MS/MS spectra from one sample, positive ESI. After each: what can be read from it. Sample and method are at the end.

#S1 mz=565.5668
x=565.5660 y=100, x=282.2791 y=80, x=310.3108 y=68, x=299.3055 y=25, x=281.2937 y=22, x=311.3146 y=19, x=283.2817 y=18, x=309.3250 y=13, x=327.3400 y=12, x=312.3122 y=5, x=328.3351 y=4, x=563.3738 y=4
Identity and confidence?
[M+H]+ of C36H72N2O2; probably N-[2-(hexadecanoylamino)ethyl]octadecanamide, CCCCCCCCCCCCCCCCCC(=O)NCCNC(=O)CCCCCCCCCCCCCCC or a near isomer. Confidence 0.72. RT 7.4 min.
Ranked candidates for C36H72N2O2 [M+H]+: N-[2-(hexadecanoylamino)ethyl]octadecanamide, CCCCCCCCCCCCCCCCCC(=O)NCCNC(=O)CCCCCCCCCCCCCCC: 0.72; other: 0.28
Peak assignments: m/z 565.5660 C36H73N2O2+ (precursor); m/z 310.3108 C20H40NO+; m/z 309.3250 C20H41N2+; m/z 299.3055 C18H39N2O+; m/z 282.2791 C18H36NO+; m/z 281.2937 C18H37N2+

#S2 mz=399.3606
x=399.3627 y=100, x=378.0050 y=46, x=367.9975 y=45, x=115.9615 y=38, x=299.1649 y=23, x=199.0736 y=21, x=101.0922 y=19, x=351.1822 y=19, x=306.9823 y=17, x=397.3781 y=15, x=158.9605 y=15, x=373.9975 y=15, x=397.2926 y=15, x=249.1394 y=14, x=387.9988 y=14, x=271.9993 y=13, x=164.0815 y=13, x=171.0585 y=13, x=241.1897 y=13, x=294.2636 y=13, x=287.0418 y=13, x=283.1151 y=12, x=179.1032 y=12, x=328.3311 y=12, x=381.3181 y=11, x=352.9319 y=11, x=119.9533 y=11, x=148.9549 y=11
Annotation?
Best ion formula, uncertain: C28H47O+. A better scan would help confirm this. RT 7.0 min.

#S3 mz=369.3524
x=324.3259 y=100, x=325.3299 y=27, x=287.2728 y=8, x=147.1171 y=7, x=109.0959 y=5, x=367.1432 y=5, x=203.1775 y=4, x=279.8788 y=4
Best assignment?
Best ion formula, uncertain: C27H45+. A better scan would help confirm this. RT 7.0 min.

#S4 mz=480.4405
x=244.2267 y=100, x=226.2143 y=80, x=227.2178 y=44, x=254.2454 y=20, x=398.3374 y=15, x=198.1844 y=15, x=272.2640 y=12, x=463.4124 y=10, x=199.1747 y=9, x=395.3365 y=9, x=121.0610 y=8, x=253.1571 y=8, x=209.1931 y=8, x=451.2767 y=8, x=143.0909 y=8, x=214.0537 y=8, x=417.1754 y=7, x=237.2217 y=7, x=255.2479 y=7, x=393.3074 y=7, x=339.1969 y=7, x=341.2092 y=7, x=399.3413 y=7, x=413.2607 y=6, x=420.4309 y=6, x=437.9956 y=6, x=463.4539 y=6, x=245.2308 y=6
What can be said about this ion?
Best ion formula, uncertain: C30H58NO3+. Confidence 0.82. RT 6.6 min.
Peak assignments: m/z 463.4124 C30H55O3+ loss of NH3; m/z 254.2454 C16H32NO+; m/z 244.2267 C14H30NO2+; m/z 237.2217 C16H29O+; m/z 226.2143 C14H28NO+; m/z 198.1844 C12H24NO+

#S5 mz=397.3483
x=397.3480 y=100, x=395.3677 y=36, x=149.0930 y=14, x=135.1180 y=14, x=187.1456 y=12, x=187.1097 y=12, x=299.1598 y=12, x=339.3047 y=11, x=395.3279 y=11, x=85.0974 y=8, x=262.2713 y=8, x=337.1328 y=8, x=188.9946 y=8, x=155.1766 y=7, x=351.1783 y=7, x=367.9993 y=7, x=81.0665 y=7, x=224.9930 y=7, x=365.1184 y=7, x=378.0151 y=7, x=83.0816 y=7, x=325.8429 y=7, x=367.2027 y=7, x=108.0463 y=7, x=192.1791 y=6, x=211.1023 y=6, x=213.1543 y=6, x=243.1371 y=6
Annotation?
Best ion formula, uncertain: C28H45O+. A better scan would help confirm this. RT 6.8 min.

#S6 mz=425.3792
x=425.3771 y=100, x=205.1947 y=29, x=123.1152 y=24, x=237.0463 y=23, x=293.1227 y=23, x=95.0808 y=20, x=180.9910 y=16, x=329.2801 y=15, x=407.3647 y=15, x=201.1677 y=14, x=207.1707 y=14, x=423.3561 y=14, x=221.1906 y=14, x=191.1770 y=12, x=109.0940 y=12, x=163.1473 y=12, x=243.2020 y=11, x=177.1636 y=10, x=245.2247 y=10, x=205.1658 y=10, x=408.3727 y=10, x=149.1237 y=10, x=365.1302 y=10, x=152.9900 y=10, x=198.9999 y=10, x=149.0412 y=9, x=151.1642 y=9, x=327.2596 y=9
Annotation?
Best ion formula, uncertain: C30H49O+. RT 6.7 min.

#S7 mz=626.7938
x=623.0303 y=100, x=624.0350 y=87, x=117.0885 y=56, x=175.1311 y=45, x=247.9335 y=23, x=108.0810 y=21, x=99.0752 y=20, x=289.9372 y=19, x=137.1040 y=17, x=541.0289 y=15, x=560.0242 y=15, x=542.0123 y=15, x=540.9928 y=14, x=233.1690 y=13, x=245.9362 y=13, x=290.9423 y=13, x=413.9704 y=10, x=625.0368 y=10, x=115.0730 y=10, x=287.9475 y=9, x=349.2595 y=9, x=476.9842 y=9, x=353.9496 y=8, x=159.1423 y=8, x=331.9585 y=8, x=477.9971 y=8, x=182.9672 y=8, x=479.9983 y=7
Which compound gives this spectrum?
Low-mass fragments fit 108.0810 C7H10N+. Formula: undetermined. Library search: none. RT 7.3 min.

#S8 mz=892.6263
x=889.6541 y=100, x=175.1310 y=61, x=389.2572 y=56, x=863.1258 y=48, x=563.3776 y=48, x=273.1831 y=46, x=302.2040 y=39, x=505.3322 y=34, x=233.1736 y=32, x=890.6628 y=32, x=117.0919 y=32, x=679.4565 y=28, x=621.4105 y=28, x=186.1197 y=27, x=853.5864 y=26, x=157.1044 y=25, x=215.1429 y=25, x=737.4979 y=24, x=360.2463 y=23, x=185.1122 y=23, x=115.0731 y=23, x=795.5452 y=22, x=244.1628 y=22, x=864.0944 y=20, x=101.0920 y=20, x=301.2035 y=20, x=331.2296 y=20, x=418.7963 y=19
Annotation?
Low-mass fragments fit 117.0919 C6H13O2+. Formula: undetermined. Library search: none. RT 6.7 min.

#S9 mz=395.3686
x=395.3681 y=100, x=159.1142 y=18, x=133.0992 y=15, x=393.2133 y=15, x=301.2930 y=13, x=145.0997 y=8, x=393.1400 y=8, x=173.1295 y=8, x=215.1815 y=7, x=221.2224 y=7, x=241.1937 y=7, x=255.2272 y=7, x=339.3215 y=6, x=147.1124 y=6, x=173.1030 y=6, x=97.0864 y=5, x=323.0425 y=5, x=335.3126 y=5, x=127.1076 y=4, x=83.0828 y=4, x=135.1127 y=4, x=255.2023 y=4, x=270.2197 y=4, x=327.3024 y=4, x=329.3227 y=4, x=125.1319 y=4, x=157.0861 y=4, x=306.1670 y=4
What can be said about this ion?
Best ion formula, uncertain: C29H47+. A better scan would help confirm this. RT 6.7 min.

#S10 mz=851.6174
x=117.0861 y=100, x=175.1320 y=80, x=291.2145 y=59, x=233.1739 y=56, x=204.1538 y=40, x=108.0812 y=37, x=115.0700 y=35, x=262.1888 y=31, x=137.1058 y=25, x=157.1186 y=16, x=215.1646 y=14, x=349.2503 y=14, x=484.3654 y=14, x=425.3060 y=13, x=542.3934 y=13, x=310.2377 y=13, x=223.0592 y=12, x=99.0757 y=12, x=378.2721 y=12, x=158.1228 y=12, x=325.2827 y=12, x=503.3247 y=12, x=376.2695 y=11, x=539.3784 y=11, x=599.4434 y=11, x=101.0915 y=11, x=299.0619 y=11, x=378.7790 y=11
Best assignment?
Low-mass fragments fit 108.0812 C7H10N+. Formula: undetermined. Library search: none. RT 6.6 min.

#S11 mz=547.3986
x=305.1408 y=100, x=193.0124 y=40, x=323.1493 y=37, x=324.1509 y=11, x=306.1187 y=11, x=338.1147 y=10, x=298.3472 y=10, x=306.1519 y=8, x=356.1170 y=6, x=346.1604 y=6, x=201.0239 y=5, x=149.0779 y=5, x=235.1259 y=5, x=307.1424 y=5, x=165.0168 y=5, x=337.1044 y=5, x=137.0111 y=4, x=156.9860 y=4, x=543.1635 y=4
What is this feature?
C33H55O6+; most likely C33H54O6 as [M+H]+. No structure assigned. RT 7.2 min.

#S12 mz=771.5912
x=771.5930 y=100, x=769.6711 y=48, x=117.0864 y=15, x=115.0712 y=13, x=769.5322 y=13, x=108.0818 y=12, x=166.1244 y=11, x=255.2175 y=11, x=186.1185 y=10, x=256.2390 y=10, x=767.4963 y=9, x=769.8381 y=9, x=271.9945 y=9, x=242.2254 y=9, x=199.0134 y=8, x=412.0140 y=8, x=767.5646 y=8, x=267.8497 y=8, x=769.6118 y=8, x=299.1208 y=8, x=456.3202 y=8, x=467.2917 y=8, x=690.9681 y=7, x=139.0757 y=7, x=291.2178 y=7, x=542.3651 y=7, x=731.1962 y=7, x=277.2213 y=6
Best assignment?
Best ion formula, uncertain: C44H84O8P+. This ion alone may not settle the call. RT 7.3 min.

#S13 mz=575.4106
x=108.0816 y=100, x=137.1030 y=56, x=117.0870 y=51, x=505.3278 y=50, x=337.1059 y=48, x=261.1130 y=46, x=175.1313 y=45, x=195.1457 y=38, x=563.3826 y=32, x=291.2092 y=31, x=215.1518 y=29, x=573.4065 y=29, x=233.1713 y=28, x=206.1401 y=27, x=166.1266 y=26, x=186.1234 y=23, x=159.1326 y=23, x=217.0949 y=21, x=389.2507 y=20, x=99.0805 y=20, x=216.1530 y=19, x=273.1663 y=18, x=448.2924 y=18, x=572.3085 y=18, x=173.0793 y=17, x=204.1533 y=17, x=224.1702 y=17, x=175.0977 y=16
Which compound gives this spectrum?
Low-mass fragments fit 108.0816 C7H10N+. Formula: undetermined. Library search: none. RT 6.7 min.

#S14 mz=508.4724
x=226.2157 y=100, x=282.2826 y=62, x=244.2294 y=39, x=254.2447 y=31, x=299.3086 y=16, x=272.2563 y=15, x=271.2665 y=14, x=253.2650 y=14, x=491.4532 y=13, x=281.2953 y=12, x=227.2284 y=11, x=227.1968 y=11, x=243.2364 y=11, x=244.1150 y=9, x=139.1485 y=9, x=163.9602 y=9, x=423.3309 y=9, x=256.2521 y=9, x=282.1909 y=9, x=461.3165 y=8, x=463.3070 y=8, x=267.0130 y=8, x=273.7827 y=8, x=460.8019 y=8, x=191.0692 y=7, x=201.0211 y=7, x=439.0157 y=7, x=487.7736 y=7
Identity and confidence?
Tentatively the lipid Cer 32:1;O3 (C32H63NO4, [M+H-H2O]+). RT 7.1 min.

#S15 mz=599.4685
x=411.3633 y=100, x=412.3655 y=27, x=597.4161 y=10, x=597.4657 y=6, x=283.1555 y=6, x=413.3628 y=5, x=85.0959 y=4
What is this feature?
Best ion formula, uncertain: C38H63O5+. A better scan would help confirm this. Confidence 0.72. RT 6.6 min.
Ranked candidates for C38H62O5 [M+H]+: CCC(CCC(C)C1CCC2C3C(=O)C=C4CC(OC(=O)CCCCCCCC(=O)O)CCC4(C)C3CCC12C)C(C)C (in silico): 0.10; other: 0.90
Peak assignments: m/z 413.3628 C25H49O4+; m/z 411.3633 C29H47O+; m/z 283.1555 C15H23O5+

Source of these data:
Sample origin: Homo sapiens
Instrument: maXis
Material: skin
Clinical group: healthy
Dataset: DrugMetabolism
Keywords: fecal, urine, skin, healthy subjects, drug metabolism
